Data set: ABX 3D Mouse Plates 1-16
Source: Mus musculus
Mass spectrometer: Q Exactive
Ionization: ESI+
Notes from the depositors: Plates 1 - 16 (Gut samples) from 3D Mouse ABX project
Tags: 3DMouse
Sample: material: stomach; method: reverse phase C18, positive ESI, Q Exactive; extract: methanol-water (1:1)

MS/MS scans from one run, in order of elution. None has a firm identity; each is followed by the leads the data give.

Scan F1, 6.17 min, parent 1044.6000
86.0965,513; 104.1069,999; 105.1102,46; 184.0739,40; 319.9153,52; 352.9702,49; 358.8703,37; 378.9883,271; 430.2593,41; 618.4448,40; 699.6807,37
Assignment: Low-mass fragments fit 104.1069 C5H14NO+, 86.0965 C5H12N+. Possible markers: 104.1069 (choline). Formula: undetermined. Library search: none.

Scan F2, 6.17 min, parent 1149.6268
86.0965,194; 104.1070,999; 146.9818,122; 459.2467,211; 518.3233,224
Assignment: Low-mass fragments fit 104.1070 C5H14NO+, 86.0965 C5H12N+. Possible markers: 104.1070 (choline), 86.0965 (leucine or isoleucine immonium). Formula: undetermined. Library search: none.

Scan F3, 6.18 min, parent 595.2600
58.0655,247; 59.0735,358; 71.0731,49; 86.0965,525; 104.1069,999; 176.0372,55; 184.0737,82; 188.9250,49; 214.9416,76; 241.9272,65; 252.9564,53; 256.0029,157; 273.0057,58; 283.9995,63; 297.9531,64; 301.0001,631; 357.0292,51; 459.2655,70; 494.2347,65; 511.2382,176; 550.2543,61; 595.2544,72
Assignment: Low-mass fragments fit 104.1069 C5H14NO+, 86.0965 C5H12N+, 58.0655 C3H8N+. Possible markers: 104.1069 (choline). Formula: undetermined. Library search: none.

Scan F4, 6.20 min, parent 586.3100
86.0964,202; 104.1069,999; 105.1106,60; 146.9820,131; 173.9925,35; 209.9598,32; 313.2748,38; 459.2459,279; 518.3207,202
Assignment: Low-mass fragments fit 104.1069 C5H14NO+, 86.0964 C5H12N+. Possible markers: 104.1069 (choline), 86.0964 (leucine or isoleucine immonium). Formula: undetermined. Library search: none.

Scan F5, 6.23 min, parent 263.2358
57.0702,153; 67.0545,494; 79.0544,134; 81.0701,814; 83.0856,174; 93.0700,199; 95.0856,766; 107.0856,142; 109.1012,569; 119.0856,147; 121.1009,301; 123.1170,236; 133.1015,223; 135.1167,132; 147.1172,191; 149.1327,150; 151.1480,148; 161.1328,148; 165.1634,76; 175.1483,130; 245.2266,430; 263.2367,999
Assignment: Composition C18H31O+; not identified further. Likely class: Fatty Acyls.
Peak formulas, by exact mass: 57.0702 = C4H9+; 67.0545 = C5H7+; 79.0544 = C6H7+; 81.0701 = C6H9+; 83.0856 = C6H11+; 93.0700 = C7H9+; 95.0856 = C7H11+; 107.0856 = C8H11+; 109.1012 = C8H13+; 119.0856 = C9H11+; 121.1009 = C9H13+; 123.1170 = C9H15+; 133.1015 = C10H13+; 135.1167 = C10H15+; 147.1172 = C11H15+; 149.1327 = C11H17+; 151.1480 = C11H19+; 161.1328 = C12H17+; 165.1634 = C12H21+; 175.1483 = C13H19+; 245.2266 = C18H29+; 263.2367 = precursor

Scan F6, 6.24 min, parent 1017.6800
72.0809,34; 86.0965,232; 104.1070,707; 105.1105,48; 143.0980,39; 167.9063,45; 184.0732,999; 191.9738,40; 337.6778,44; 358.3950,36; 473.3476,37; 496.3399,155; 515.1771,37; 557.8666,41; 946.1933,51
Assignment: Low-mass fragments fit 104.1070 C5H14NO+, 86.0965 C5H12N+. Possible markers: 104.1070 (choline). Formula: undetermined. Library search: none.

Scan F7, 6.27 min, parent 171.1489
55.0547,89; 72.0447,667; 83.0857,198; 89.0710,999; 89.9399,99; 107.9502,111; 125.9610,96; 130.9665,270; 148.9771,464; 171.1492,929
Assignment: [M+H]+ of C9H18N2O; a weak lead is 3-Cyclohexyl-1,1-dimethylurea, CN(C)C(=O)NC1CCCCC1 or something close to it.
Peak formulas, by exact mass: 55.0547 = C4H7+; 72.0447 = C3H6NO+; 83.0857 = C6H11+; 89.0710 = C3H9N2O+; 171.1492 = precursor
Ranked candidates for C9H18N2O [M+H]+: 3-Cyclohexyl-1,1-dimethylurea, CN(C)C(=O)NC1CCCCC1 0.35; other 0.65

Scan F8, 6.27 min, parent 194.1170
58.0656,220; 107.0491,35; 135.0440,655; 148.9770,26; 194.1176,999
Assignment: [M]+ of C11H16NO2; best candidate, uncertain: (4-carboxyphenyl)methyl-trimethylazanium, C[N+](C)(C)Cc1ccc(C(=O)O)cc1.
Peak formulas, by exact mass: 58.0656 = C3H8N+; 107.0491 = C7H7O+; 135.0440 = C8H7O2+; 194.1176 = precursor
Ranked candidates for C11H16NO2 [M]+: (4-carboxyphenyl)methyl-trimethylazanium, C[N+](C)(C)Cc1ccc(C(=O)O)cc1 0.58; (3-carboxyphenyl)methyl-trimethylazanium, C[N+](C)(C)Cc1cccc(C(=O)O)c1 0.06; other 0.36

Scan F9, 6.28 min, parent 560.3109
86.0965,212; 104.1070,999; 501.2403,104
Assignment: Likely the lipid LPC 18:1 (C26H52NO7P, [M+K]+).
Peak formulas, by exact mass: 86.0965 = C5H12N+; 104.1070 = C5H14NO+

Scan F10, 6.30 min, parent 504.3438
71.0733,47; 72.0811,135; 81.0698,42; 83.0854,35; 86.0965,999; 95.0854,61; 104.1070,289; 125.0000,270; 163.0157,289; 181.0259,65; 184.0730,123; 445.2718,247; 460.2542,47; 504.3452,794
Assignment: Best ion formula, uncertain: C26H51NO6P+.
Peak formulas, by exact mass: 72.0811 = C4H10N+; 81.0698 = C6H9+; 86.0965 = C5H12N+; 95.0854 = C7H11+; 104.1070 = C5H14NO+; 125.0000 = C2H6O4P+; 163.0157 = C5H8O4P+; 181.0259 = C5H10O5P+; 184.0730 = C5H15NO4P+; 445.2718 = C23H42O6P+; 504.3452 = precursor

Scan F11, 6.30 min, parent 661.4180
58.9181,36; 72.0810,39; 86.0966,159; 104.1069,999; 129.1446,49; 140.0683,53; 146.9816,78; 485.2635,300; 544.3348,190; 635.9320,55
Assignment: Low-mass fragments fit 104.1069 C5H14NO+, 86.0966 C5H12N+. Possible markers: 104.1069 (choline), 86.0966 (leucine or isoleucine immonium). Formula: undetermined. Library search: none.

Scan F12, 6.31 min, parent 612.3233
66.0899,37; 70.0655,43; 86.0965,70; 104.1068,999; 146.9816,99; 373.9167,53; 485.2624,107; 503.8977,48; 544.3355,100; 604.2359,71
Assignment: Low-mass fragments fit 104.1068 C5H14NO+, 86.0965 C5H12N+. Possible markers: 104.1068 (choline). Formula: undetermined. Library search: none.

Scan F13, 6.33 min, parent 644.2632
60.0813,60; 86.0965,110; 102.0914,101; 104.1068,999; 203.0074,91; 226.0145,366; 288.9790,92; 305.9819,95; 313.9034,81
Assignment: Low-mass fragments fit 104.1068 C5H14NO+, 102.0914 C5H12NO+, 86.0965 C5H12N+, 60.0813 C3H10N+. Possible markers: 104.1068 (choline). Formula: undetermined. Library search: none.

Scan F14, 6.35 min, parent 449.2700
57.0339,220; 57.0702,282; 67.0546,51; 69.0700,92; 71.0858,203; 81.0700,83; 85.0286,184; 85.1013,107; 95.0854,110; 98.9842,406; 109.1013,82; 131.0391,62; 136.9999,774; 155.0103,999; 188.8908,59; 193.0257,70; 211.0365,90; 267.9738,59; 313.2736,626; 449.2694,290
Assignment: Low-mass fragments fit 109.1013 C8H13+, 95.0854 C7H11+, 85.1013 C6H13+, 85.0286 C4H5O2+, 81.0700 C6H9+, 71.0858 C5H11+, 69.0700 C5H9+, 67.0546 C5H7+, 57.0702 C4H9+, 57.0339 C3H5O+. Formula: undetermined. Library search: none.

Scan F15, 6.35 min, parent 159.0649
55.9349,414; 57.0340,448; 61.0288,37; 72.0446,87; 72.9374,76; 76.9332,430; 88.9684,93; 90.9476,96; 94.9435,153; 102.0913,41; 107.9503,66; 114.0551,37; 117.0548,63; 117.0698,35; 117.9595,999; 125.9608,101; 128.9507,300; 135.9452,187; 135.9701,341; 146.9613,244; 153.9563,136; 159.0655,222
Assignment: C7H11O4+; most likely C7H10O4 as [M+H]+. No structure assigned. Much of the strong signal is not assigned to this ion.

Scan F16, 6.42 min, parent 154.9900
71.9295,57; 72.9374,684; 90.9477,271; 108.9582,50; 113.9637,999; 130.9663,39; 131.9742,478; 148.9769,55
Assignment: Likely inorganic or metal-containing ion.

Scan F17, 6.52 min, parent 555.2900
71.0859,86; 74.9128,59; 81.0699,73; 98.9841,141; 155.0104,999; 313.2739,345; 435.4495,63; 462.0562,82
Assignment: A weak lead: LPI 16:0, C25H49O12P, [M+H-H2O]+.
Peak formulas, by exact mass: 71.0859 = C5H11+; 81.0699 = C6H9+; 98.9841 = H4O4P+; 155.0104 = C3H8O5P+; 313.2739 = C19H37O3+

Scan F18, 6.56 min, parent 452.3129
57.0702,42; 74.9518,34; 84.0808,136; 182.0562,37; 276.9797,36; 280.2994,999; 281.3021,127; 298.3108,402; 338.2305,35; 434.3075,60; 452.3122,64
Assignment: A weak lead: LPE O-17:1, C22H46NO6P, [M+H]+.
Peak formulas, by exact mass: 57.0702 = C4H9+; 84.0808 = C5H10N+; 280.2994 = C19H38N+; 298.3108 = C19H40NO+; 452.3122 = precursor

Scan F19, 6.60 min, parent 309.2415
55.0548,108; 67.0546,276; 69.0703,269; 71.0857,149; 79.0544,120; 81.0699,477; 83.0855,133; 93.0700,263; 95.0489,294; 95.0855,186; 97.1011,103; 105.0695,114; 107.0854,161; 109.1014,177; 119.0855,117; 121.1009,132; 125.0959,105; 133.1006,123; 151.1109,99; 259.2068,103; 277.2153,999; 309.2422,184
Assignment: A weak lead: FA 18:3;O methyl ester, C19H32O3, [M+H]+.
Peak formulas, by exact mass: 55.0548 = C4H7+; 67.0546 = C5H7+; 69.0703 = C5H9+; 71.0857 = C5H11+; 79.0544 = C6H7+; 81.0699 = C6H9+; 83.0855 = C6H11+; 93.0700 = C7H9+; 95.0489 = C6H7O+; 95.0855 = C7H11+; 97.1011 = C7H13+; 105.0695 = C8H9+; 107.0854 = C8H11+; 109.1014 = C8H13+; 119.0855 = C9H11+; 121.1009 = C9H13+; 125.0959 = C8H13O+; 133.1006 = C10H13+; 151.1109 = C10H15O+; 259.2068 = C18H27O+; 277.2153 = C18H29O2+; 309.2422 = precursor

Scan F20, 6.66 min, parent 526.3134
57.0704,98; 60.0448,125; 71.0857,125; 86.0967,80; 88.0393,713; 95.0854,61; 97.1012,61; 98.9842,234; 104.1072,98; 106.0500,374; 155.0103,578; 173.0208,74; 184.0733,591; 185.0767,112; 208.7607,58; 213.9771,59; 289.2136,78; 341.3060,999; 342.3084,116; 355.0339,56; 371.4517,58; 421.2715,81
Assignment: A weak lead: LPS 18:0, C24H48NO9P, [M+H]+.
Peak formulas, by exact mass: 57.0704 = C4H9+; 60.0448 = C2H6NO+; 71.0857 = C5H11+; 86.0967 = C5H12N+; 88.0393 = C3H6NO2+; 95.0854 = C7H11+; 97.1012 = C7H13+; 98.9842 = H4O4P+; 104.1072 = C5H14NO+; 106.0500 = C3H8NO3+; 155.0103 = C3H8O5P+; 173.0208 = C3H10O6P+; 184.0733 = C5H15NO4P+; 341.3060 = C21H41O3+; 421.2715 = C21H42O6P+

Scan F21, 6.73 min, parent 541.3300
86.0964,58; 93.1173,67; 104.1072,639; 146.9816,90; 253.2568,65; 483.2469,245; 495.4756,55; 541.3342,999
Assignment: Low-mass fragments fit 104.1072 C5H14NO+, 86.0964 C5H12N+. Possible markers: 104.1072 (choline). Formula: undetermined. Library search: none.

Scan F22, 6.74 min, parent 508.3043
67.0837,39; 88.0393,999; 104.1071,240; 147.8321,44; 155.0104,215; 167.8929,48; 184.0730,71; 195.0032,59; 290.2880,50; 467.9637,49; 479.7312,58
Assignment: Best ion formula, uncertain: C24H47NO8P+.
Peak formulas, by exact mass: 88.0393 = C3H6NO2+; 104.1071 = C5H14NO+; 155.0104 = C3H8O5P+; 184.0730 = C5H15NO4P+
